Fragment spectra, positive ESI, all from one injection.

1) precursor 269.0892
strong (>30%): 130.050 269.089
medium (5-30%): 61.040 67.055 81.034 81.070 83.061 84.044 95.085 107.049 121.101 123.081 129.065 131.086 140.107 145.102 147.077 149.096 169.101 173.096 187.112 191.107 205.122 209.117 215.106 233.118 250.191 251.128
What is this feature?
Ion formula probably C13H14N2NaO3+. This ion alone may not settle the call. (p = 0.66). Retention time: 3.0 min.
Peaks:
  67.055 C5H7+
  81.034 C5H5O+
  81.070 C6H9+
  83.061 C4H7N2+
  84.044 C4H6NO+
  95.085 C7H11+
  107.049 C7H7O+
  121.101 C9H13+
  123.081 C8H11O+
  129.065 C5H9N2O2+
  130.050 C5H8NO3+
  131.086 C10H11+
  145.102 C11H13+
  147.077 C5H11N2O3+
  149.096 C10H13O+
  173.096 C12H13O+
  269.089 precursor

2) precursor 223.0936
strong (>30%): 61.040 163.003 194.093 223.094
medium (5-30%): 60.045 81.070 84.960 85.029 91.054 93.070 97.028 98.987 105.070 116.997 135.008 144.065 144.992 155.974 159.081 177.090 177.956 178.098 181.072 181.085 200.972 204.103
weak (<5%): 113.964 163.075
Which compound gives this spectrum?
Ion formula C10H16NaO4+; adduct and structure open. This ion alone may not settle the call. Retention time: 3.0 min.

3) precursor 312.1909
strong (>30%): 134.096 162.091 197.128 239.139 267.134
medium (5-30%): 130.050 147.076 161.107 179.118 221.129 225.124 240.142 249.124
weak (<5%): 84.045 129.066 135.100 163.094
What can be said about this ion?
Formula candidates: C15H26N3O4+ (97% of fragment height). The first would be C15H25N3O4 as [M+H]+. If C15H26N3O4+: assigned ions: 267.134 C13H19N2O4+, 249.124 C13H17N2O3+, 239.139 C12H19N2O3+, 225.124 C11H17N2O3+, 221.129 C12H17N2O2+, 197.128 C10H17N2O2+, 179.118 C10H15N2O+, 162.091 C10H12NO+, 161.107 C10H13N2+, 147.076 C5H11N2O3+, 134.096 C9H12N+, 130.050 C5H8NO3+. Losses from the precursor: C2H7N to 267.134. Retention time: 3.0 min.

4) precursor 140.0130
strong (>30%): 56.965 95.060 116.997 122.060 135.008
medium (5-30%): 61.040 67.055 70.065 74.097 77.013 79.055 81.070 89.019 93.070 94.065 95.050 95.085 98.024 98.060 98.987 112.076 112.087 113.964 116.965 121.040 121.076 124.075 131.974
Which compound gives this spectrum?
No confident match or formula. Retention time: 2.9 min.

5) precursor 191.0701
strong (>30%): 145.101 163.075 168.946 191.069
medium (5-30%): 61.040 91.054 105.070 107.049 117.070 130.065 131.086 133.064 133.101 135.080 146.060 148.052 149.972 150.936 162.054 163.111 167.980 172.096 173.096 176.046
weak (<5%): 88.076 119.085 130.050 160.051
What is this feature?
Ion formula probably C11H11O3+. Retention time: 3.0 min.

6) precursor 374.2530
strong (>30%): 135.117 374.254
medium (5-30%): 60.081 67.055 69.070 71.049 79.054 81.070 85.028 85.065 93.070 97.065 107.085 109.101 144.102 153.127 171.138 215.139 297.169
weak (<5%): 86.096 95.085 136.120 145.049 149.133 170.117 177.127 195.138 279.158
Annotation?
Likely formula C19H35NO6 ([M+H]+, ion C19H36NO6+). (p = 0.77). Retention time: 3.0 min.
Peaks:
  60.081 C3H10N+
  67.055 C5H7+
  69.070 C5H9+
  71.049 C4H7O+
  79.054 C6H7+
  81.070 C6H9+
  85.028 C4H5O2+
  85.065 C5H9O+
  86.096 C5H12N+
  93.070 C7H9+
  95.085 C7H11+
  97.065 C6H9O+
  107.085 C8H11+
  109.101 C8H13+
  135.117 C10H15+
  144.102 C7H14NO2+
  145.049 C6H9O4+
  149.133 C11H17+
  153.127 C10H17O+
  170.117 C9H16NO2+
  171.138 C10H19O2+
  177.127 C12H17O+
  195.138 C12H19O2+
  279.158 C16H23O4+
  297.169 C16H25O5+
  374.254 precursor

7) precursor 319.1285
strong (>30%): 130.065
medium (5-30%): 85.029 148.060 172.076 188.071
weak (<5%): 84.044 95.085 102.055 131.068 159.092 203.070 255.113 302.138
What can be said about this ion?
Likely 2-[3-(1H-indol-3-yl)propanoylamino]pentanedioic acid, O=C(O)CCC(NC(=O)CCc1c[nH]c2ccccc12)C(=O)O (C16H18N2O5, [M+H]+). (p = 0.74). Retention time: 3.0 min.
Peaks:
  84.044 C4H6NO+
  85.029 C4H5O2+
  95.085 C7H11+
  102.055 C4H8NO2+
  130.065 C9H8N+ indolylmethyl (quinolinium)
  148.060 C5H10NO4+ from *NC(CCC(=O)O)C(=O)O
  172.076 C11H10NO+ from *C(=O)CCc1c[nH]c2ccccc12
  188.071 C11H10NO2+
  203.070 C12H11O3+
Possible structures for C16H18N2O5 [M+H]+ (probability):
  2-[3-(1H-indol-3-yl)propanoylamino]pentanedioic acid, O=C(O)CCC(NC(=O)CCc1c[nH]c2ccccc12)C(=O)O (0.74)
  2-(3-indol-1-ylpropanoylamino)pentanedioic acid, O=C(O)CCC(NC(=O)CCn1ccc2ccccc21)C(=O)O (0.04)
  something else (0.22)

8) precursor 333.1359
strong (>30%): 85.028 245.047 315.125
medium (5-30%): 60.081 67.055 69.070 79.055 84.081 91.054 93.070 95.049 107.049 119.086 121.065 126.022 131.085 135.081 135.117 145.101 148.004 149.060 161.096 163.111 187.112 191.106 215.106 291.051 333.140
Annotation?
Formula candidates: C18H22ClN2O2+ (96% of fragment height); C17H22N2O3P+ (96% of fragment height). The first would be C18H21ClN2O2 as [M+H]+. If C18H22ClN2O2+: peaks explained: 315.125 C18H20ClN2O+, 245.047 C13H10ClN2O+, 215.106 C14H15O2+, 191.106 C12H15O2+, 187.112 C13H15O+, 163.111 C11H15O+, 161.096 C11H13O+, 149.060 C9H9O2+, 145.101 C11H13+, 135.117 C10H15+, 135.081 C9H11O+, 131.085 C10H11+, 121.065 C8H9O+, 119.086 C9H11+, 107.049 C7H7O+, 95.049 C6H7O+, 93.070 C7H9+, 91.054 C7H7+, 85.028 C4H5O2+, 84.081 C5H10N+, 79.055 C6H7+, 69.070 C5H9+, 67.055 C5H7+, 60.081 C3H10N+. Losses from the precursor: H2O to 315.125. Retention time: 2.9 min.

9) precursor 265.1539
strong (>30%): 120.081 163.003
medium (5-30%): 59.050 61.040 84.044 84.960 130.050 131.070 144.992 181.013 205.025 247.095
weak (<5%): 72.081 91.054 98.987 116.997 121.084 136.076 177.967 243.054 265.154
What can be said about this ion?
Tentatively Phenylalanylvaline, CC(C)C(NC(=O)C(N)Cc1ccccc1)C(=O)O or a related isomer (C14H20N2O3, [M+H]+). Class: Carboxylic acids and derivatives. (p = 0.58). Retention time: 2.9 min.
Peaks:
  59.050 C3H7O+
  84.044 C4H6NO+
  120.081 C8H10N+
  130.050 C5H8NO3+
  131.070 C6H11O3+
  265.154 precursor
Possible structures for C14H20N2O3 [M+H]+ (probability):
  Phenylalanylvaline, CC(C)C(NC(=O)C(N)Cc1ccccc1)C(=O)O (0.22)
  something else (0.78)

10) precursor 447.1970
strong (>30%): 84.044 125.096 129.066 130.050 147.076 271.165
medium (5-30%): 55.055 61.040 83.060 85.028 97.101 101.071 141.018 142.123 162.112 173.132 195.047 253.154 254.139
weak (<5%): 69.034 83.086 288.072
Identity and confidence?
Likely formula C19H30N2O10 ([M+H]+, ion C19H31N2O10+). Class: Carboxylic acids and derivatives. (p = 0.82). Retention time: 3.0 min.
Peaks:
  55.055 C4H7+
  69.034 C4H5O+
  83.060 C4H7N2+
  83.086 C6H11+
  84.044 C4H6NO+
  85.028 C4H5O2+
  97.101 C7H13+
  101.071 C4H9N2O+
  125.096 C8H13O+
  129.066 C5H9N2O2+
  130.050 C5H8NO3+
  141.018 C6H5O4+
  142.123 C8H16NO+
  147.076 C5H11N2O3+
  162.112 C7H16NO3+
  173.132 C13H17+
  253.154 C13H21N2O3+
  254.139 C13H20NO4+
  271.165 C13H23N2O4+
  288.072 C11H14NO8+

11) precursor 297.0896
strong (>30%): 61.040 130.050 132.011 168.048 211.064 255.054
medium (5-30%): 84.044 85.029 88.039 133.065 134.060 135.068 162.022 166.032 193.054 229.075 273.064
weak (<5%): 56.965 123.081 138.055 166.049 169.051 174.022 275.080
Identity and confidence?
Formula candidates: C13H17N2O4S+ (70% of fragment height). Losses from the precursor: C5H7NO3 to 168.048. By mass alone: 130.050 C5H8NO3+, 88.039 C3H6NO2+, 85.029 C4H5O2+, 84.044 C4H6NO+. Commonly read as 84.044 (glutamate or glutamine fragment), though other structures fit. Retention time: 3.0 min.

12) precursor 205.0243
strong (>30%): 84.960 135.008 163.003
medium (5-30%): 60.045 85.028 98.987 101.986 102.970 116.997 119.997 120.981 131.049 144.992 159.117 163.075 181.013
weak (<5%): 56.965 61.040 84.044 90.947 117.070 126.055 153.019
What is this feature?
Probably not a sample metabolite as such: calcium adduct ion, CaC3H9N4O4+. (p = 0.82). Retention time: 3.1 min.

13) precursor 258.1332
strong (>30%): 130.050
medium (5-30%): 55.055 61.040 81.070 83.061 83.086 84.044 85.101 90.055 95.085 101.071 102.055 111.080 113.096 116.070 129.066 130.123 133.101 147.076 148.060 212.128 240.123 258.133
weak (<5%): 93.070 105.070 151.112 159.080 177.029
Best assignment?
Tentatively 2-[[(E)-hept-2-enoyl]amino]pentanedioic acid, CCCCC=CC(=O)NC(CCC(=O)O)C(=O)O or a related isomer (C12H19NO5, [M+H]+). Class: Carboxylic acids and derivatives. (p = 0.50). Retention time: 3.0 min.
Peaks:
  55.055 C4H7+
  81.070 C6H9+
  83.086 C6H11+
  84.044 C4H6NO+
  85.101 C6H13+
  90.055 C3H8NO2+
  93.070 C7H9+
  95.085 C7H11+
  102.055 C4H8NO2+
  105.070 C8H9+
  111.080 C7H11O+
  113.096 C7H13O+
  116.070 C5H10NO2+
  130.050 C5H8NO3+
  130.123 C7H16NO+
  133.101 C10H13+
  148.060 C5H10NO4+
  151.112 C10H15O+
  159.080 C11H11O+
  212.128 C11H18NO3+
  240.123 C12H18NO4+
  258.133 precursor
Possible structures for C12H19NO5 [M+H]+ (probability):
  2-[[(E)-hept-2-enoyl]amino]pentanedioic acid, CCCCC=CC(=O)NC(CCC(=O)O)C(=O)O (0.41)
  2-(cyclohexanecarbonylamino)pentanedioic acid, O=C(O)CCC(NC(=O)C1CCCCC1)C(=O)O (0.05)
  something else (0.54)

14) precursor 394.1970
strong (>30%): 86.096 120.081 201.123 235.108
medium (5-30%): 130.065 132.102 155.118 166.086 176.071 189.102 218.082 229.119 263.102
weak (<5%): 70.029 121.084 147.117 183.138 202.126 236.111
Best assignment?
Tentatively Leu-Phe-Asp, CC(C)CC(N)C(=O)NC(Cc1ccccc1)C(=O)NC(CC(=O)O)C(=O)O or a related isomer (C19H27N3O6, [M+H]+). (p = 0.52). Retention time: 3.1 min.
Peaks:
  70.029 C3H4NO+
  86.096 C5H12N+
  120.081 C8H10N+
  130.065 C9H8N+
  132.102 C6H14NO2+
  147.117 C11H15+
  155.118 C8H15N2O+
  166.086 C9H12NO2+
  176.071 C10H10NO2+
  183.138 C11H19O2+
  189.102 C11H13N2O+
  201.123 C9H17N2O3+
  218.082 C12H12NO3+
  235.108 C12H15N2O3+
  263.102 C13H15N2O4+

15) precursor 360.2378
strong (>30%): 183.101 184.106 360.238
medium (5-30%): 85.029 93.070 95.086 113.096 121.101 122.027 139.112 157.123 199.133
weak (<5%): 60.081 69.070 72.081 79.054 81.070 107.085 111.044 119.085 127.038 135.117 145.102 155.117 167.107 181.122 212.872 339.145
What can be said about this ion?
Ion formula probably C18H34NO6+. (p = 0.59). Retention time: 3.1 min.
Peaks:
  60.081 C3H10N+
  69.070 C5H9+
  81.070 C6H9+
  85.029 C4H5O2+
  93.070 C7H9+
  95.086 C7H11+
  107.085 C8H11+
  113.096 C7H13O+
  121.101 C9H13+
  135.117 C10H15+
  139.112 C9H15O+
  157.123 C9H17O2+
  183.101 C10H15O3+
  199.133 C11H19O3+
  360.238 precursor

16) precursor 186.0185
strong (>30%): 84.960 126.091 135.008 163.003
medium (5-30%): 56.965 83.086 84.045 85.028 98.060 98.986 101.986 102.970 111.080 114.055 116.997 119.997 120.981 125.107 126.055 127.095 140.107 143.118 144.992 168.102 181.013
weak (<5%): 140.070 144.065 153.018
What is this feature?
No confident match or formula. Retention time: 3.0 min.

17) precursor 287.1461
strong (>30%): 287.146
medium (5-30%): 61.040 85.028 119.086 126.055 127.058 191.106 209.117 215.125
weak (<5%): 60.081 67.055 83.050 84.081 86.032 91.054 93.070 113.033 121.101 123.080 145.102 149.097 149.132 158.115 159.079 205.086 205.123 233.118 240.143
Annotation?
By mass alone: 149.132 C11H17+, 149.097 C10H13O+, 145.102 C11H13+, 126.055 C6H8NO2+, 123.080 C8H11O+, 121.101 C9H13+, 119.086 C9H11+, 93.070 C7H9+, 91.054 C7H7+, 85.028 C4H5O2+, 84.081 C5H10N+, 83.050 C5H7O+, 67.055 C5H7+, 60.081 C3H10N+. Commonly read as 85.028 (the acylcarnitine marker), 84.081 (lysine or pipecolate immonium), though other structures fit. Retention time: 3.0 min.

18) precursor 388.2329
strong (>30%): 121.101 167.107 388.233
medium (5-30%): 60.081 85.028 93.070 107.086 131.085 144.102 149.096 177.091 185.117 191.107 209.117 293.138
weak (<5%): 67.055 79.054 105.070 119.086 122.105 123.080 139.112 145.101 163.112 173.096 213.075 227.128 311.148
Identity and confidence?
A weak lead: CAR 12:2;O3, C19H33NO7, [M+H]+. (p = 0.58). Retention time: 3.0 min.
Peaks:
  60.081 C3H10N+
  79.054 C6H7+
  85.028 C4H5O2+
  93.070 C7H9+
  107.086 C8H11+
  119.086 C9H11+
  121.101 C9H13+
  131.085 C10H11+
  144.102 C7H14NO2+
  145.101 C11H13+
  149.096 C10H13O+
  163.112 C11H15O+
  167.107 C10H15O2+
  173.096 C12H13O+
  177.091 C11H13O2+
  185.117 C10H17O3+
  191.107 C12H15O2+
  209.117 C12H17O3+
  213.075 C10H13O5+
  227.128 C12H19O4+
  293.138 C16H21O5+
  311.148 C16H23O6+
  388.233 precursor

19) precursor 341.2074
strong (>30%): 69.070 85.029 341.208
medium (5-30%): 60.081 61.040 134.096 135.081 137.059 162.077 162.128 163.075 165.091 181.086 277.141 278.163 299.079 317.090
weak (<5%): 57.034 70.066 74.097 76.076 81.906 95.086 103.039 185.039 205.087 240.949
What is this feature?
Ion formula probably C17H29N2O5+. This scan alone may not settle the call. (p = 0.72). Retention time: 3.0 min.
Peaks:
  57.034 C3H5O+
  60.081 C3H10N+
  69.070 C5H9+
  85.029 C4H5O2+
  103.039 C4H7O3+
  134.096 C9H12N+
  135.081 C9H11O+
  137.059 C8H9O2+
  162.077 C6H12NO4+
  162.128 C11H16N+
  163.075 C10H11O2+
  165.091 C10H13O2+
  181.086 C10H13O3+
  341.208 precursor

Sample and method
Source: Homo sapiens
Mass spectrometer: Q Exactive
This injection: method: C18 RP-UHPLC, positive mode, Q Exactive; material: urine
Data set: IIN - Seed Urine Data
